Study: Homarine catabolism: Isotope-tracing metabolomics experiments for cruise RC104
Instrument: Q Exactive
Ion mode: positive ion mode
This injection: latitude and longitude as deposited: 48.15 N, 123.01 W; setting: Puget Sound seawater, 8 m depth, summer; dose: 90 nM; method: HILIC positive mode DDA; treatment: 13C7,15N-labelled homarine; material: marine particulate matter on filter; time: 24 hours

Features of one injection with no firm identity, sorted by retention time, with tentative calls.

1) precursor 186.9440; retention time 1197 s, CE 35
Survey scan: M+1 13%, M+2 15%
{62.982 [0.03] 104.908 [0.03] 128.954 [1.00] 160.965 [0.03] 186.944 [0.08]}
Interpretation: Likely inorganic or metal-containing ion. (p = 0.80)

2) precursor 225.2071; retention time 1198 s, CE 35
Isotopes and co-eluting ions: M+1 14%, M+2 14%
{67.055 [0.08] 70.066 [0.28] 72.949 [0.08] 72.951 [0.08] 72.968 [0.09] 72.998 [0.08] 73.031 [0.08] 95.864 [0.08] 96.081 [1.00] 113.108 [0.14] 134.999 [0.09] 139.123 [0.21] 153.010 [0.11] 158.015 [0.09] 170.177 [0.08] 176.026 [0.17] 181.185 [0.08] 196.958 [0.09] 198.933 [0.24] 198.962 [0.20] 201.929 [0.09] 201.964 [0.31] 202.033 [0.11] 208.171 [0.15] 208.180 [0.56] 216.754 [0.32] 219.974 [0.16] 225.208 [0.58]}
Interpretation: Best ion formula, uncertain: C12H25N4+. This spectrum alone may not be enough to confirm it.

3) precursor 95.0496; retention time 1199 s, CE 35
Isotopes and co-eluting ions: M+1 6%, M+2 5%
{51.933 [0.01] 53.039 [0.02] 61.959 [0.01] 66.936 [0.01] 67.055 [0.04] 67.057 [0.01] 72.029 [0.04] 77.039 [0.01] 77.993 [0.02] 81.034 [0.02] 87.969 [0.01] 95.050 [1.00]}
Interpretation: Precursor loses H2O to 77.039, CO to 67.055, C2H2O to 53.039. By mass alone: 81.034 C5H5O+, 77.039 C6H5+, 67.055 C5H7+.

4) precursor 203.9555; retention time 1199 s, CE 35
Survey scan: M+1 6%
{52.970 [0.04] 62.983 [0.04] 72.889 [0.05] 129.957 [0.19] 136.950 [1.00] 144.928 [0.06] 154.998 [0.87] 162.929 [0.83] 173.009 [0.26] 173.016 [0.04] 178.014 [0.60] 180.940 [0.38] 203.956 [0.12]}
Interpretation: Likely inorganic or metal-containing ion. (p = 0.80)

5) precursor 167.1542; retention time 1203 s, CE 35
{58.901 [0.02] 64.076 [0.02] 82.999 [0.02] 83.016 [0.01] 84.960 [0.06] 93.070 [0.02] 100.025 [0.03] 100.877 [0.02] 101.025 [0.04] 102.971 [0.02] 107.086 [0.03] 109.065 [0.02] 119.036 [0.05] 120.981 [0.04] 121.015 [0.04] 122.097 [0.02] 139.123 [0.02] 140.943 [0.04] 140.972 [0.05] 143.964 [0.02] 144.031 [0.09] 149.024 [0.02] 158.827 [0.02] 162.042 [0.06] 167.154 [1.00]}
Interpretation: Best ion formula, uncertain: C10H19N2+. This spectrum alone may not be enough to confirm it. The spectrum may be mixed.

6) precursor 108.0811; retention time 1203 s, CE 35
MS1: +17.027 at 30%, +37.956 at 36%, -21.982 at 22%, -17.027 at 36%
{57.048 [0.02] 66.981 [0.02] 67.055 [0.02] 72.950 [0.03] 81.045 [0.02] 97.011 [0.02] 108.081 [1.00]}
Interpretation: Best ion formula, uncertain: C7H10N+. May be an in-source fragment.

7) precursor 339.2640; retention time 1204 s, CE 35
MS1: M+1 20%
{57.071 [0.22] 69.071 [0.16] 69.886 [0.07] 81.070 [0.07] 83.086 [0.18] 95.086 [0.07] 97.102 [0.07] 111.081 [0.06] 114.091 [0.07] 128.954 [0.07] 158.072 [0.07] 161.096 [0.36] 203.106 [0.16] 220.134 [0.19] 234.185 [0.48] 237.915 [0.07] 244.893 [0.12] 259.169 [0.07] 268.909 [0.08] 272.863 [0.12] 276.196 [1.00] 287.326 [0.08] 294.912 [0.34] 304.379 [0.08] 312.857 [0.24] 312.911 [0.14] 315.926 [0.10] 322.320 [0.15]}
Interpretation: Best ion formula, uncertain: C19H35N2O3+. This scan alone may not settle the call. (p = 0.77).
Peaks: m/z 57.071 C4H9+; m/z 69.071 C5H9+; m/z 81.070 C6H9+; m/z 83.086 C6H11+; m/z 95.086 C7H11+; m/z 97.102 C7H13+; m/z 111.081 C7H11O+; m/z 114.091 C6H12NO+; m/z 161.096 C11H13O+; m/z 234.185 C15H24NO+; m/z 276.196 C17H26NO2+

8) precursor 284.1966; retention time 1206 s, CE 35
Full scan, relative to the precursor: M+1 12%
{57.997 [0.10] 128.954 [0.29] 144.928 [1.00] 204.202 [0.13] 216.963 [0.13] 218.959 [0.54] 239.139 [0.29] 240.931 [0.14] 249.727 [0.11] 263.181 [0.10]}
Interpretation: Likely inorganic or metal-containing ion. This scan alone may not settle the call. (p = 0.78)

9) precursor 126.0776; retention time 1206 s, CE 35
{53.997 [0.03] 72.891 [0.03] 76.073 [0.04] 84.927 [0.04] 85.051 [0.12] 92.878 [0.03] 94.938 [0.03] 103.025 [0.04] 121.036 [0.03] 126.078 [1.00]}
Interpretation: Best ion formula, uncertain: C4H8N5+.

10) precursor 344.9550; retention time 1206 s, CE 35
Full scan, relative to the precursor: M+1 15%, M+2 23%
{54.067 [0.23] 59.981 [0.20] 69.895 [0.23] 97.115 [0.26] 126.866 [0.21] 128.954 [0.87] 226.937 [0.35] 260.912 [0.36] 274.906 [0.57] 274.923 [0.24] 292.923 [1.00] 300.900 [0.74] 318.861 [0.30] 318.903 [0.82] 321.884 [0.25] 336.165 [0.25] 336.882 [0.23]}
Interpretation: Likely inorganic or metal-containing ion. (p = 0.65)

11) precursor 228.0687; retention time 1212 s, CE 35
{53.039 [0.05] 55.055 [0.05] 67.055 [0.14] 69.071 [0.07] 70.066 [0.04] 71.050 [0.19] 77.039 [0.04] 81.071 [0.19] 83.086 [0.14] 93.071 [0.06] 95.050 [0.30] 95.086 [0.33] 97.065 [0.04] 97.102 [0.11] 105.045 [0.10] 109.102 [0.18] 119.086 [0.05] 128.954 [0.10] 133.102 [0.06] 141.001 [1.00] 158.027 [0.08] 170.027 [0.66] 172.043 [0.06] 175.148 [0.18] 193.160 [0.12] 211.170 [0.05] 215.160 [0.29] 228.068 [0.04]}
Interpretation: Ion C10H14NO3S+, likely [M+H]+ of C10H13NO3S; structure open. (p = 0.89) The spectrum may be mixed.
Peaks: m/z 53.039 C4H5+; m/z 55.055 C4H7+; m/z 67.055 C5H7+; m/z 69.071 C5H9+; m/z 70.066 C4H8N+; m/z 71.050 C4H7O+; m/z 81.071 C6H9+; m/z 83.086 C6H11+; m/z 93.071 C7H9+; m/z 95.050 C6H7O+; m/z 95.086 C7H11+; m/z 97.065 C6H9O+; m/z 97.102 C7H13+; m/z 109.102 C8H13+; m/z 119.086 C9H11+; m/z 133.102 C10H13+; m/z 141.001 C6H5O2S+; m/z 158.027 C6H8NO2S+; m/z 170.027 C7H8NO2S+; m/z 172.043 C7H10NO2S+; m/z 228.068 C10H14NO3S+ (precursor)
Ranked candidates for C10H13NO3S [M+H]+: N-(3-oxobutyl)benzenesulfonamide, CC(=O)CCNS(=O)(=O)c1ccccc1 (0.16); something else (0.84)

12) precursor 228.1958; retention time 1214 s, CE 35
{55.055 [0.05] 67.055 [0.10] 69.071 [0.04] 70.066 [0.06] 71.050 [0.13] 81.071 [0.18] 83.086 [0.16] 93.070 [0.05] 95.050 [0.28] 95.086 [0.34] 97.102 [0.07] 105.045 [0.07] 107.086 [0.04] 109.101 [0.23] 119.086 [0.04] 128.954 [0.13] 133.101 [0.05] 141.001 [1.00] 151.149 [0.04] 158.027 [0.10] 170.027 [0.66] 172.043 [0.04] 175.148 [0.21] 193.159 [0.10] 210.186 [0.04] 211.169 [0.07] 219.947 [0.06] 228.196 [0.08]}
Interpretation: Composition C13H26NO2+; not identified further. The spectrum may be mixed.

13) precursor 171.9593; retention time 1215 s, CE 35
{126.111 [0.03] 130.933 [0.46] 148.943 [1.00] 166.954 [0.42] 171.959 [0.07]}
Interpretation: Likely inorganic or metal-containing ion. (p = 0.80)

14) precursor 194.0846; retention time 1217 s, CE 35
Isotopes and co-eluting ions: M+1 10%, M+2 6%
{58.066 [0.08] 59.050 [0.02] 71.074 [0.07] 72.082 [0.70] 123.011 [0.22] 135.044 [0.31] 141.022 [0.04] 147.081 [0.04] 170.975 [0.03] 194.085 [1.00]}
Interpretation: Best ion formula, uncertain: C7H16NO3S+. (p = 0.77).
Peaks: m/z 58.066 C3H8N+; m/z 72.082 C4H10N+; m/z 123.011 C3H7O3S+; m/z 194.085 C7H16NO3S+ (precursor)

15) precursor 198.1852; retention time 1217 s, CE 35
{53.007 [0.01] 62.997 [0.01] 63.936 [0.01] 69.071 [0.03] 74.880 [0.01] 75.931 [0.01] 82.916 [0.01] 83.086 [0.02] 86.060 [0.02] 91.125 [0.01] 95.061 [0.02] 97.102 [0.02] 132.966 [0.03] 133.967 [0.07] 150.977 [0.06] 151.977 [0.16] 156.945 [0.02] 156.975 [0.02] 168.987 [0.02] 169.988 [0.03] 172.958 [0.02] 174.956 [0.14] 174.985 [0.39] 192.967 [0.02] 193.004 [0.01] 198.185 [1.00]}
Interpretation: Likely inorganic or metal-containing ion. (p = 0.80) The spectrum may be mixed.

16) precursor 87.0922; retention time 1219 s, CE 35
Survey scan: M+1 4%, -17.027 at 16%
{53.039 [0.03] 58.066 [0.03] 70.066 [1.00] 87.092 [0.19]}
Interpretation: Ion C4H11N2+, likely [M+H]+ of C4H10N2; structure open. (p = 0.85).
Peaks: m/z 70.066 C4H8N+; m/z 87.092 C4H11N2+ (precursor)
Ranked candidates for C4H10N2 [M+H]+: 2-methylprop-1-ene-1,1-diamine, CC(C)=C(N)N (0.11); 1-imino-2-methylpropan-2-amine, CC(C)(N)C=N (0.04); but-3-ene-1,1-diamine, C=CCC(N)N (0.04); 2-(methylideneamino)propan-2-amine, C=NC(C)(C)N (0.04); pyrrolidin-3-amine, NC1CCNC1 (0.03); something else (0.74)

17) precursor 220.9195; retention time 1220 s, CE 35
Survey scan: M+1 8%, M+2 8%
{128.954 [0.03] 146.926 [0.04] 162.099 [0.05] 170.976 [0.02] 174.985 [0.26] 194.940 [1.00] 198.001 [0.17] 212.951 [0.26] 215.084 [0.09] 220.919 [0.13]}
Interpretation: Likely inorganic or metal-containing ion. (p = 0.80)

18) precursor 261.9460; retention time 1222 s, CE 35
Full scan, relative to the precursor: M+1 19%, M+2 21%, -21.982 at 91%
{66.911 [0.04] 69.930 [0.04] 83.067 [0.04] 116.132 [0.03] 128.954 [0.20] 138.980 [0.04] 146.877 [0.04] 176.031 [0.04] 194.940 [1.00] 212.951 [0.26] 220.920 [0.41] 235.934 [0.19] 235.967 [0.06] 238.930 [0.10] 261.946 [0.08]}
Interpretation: Likely inorganic or metal-containing ion. (p = 0.80)

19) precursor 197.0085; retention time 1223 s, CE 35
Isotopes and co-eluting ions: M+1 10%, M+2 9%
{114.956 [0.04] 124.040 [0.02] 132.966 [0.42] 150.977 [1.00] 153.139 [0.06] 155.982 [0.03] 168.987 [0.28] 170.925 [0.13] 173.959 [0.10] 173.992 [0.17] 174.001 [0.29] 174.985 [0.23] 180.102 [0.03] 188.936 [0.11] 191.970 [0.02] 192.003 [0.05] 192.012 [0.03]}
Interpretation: Likely inorganic or metal-containing ion. (p = 0.80)
